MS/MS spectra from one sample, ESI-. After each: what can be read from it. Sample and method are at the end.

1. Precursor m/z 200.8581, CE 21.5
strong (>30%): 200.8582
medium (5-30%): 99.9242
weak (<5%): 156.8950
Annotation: Likely inorganic or metal-containing ion. This scan alone may not settle the call. It comes off at 17.7 min.

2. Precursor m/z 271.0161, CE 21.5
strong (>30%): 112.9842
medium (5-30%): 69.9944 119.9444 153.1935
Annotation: Likely inorganic or metal-containing ion. It comes off at 17.7 min.

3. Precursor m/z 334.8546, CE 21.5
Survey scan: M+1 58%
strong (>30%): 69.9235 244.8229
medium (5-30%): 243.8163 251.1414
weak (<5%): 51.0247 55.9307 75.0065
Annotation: Likely inorganic or metal-containing ion. It comes off at 17.7 min.

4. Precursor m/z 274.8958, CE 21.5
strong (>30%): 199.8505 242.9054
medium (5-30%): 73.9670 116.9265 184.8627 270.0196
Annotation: Likely inorganic or metal-containing ion. It comes off at 17.7 min.

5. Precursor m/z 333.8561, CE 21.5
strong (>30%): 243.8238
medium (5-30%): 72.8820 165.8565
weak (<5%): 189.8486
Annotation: Likely inorganic or metal-containing ion. It comes off at 17.7 min.

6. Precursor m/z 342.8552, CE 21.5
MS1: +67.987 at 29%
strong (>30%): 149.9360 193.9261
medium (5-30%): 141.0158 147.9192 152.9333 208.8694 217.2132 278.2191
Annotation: Likely inorganic or metal-containing ion. It comes off at 17.7 min.

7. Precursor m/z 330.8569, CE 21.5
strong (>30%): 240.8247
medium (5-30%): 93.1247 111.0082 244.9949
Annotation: Likely inorganic or metal-containing ion. This scan alone may not settle the call. It comes off at 17.7 min.

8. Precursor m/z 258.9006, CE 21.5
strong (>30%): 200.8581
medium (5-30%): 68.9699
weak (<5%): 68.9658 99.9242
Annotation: Likely inorganic or metal-containing ion. It comes off at 17.7 min.

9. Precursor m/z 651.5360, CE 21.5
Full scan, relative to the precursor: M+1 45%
strong (>30%): 651.5358 [C43H71O4- precursor]
weak (<5%): 108.9319 205.1587 [C14H21O-] 220.8185 354.6715
Annotation: Ion C43H71O4-, likely [M-H]- of C43H72O4; structure open. This scan alone may not settle the call. It comes off at 17.7 min.

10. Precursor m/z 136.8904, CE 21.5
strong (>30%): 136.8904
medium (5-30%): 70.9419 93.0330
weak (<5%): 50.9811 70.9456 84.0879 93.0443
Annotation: Likely inorganic or metal-containing ion. This scan alone may not settle the call. It comes off at 17.7 min.

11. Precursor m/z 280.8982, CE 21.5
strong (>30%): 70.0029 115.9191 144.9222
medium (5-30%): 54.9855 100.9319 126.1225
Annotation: Likely inorganic or metal-containing ion. It comes off at 17.7 min.

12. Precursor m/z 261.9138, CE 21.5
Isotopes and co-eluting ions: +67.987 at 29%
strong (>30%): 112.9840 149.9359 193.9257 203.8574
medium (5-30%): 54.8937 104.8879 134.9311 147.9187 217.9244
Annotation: Likely inorganic or metal-containing ion. It comes off at 17.7 min.

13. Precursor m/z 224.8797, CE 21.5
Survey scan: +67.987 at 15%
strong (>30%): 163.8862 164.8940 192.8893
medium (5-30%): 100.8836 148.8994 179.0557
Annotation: Likely inorganic or metal-containing ion. It comes off at 17.7 min.

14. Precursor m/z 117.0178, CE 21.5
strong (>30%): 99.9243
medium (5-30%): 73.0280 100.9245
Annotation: Likely inorganic or metal-containing ion. The spectrum may be mixed. It comes off at 17.7 min.

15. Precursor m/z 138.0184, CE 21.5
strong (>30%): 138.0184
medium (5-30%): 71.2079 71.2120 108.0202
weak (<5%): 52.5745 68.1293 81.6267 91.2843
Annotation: Likely inorganic or metal-containing ion. This scan alone may not settle the call. It comes off at 17.8 min.

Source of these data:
Sample origin: Solanum lycopersicum
Mass spectrometer: Thermo Q Exactive Plus Orbitrap
Preparation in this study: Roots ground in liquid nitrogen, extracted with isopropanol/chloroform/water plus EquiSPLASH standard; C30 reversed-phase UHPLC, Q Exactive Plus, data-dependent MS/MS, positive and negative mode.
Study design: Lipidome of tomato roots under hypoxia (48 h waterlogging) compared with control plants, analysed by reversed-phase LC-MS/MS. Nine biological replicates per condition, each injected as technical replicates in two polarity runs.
This injection: method: C30 reversed phase, negative mode; strain: Moneymaker; treatment: control (no waterlogging); extract: isopropanol/chloroform/methanol lipid extraction; material: roots
Dataset: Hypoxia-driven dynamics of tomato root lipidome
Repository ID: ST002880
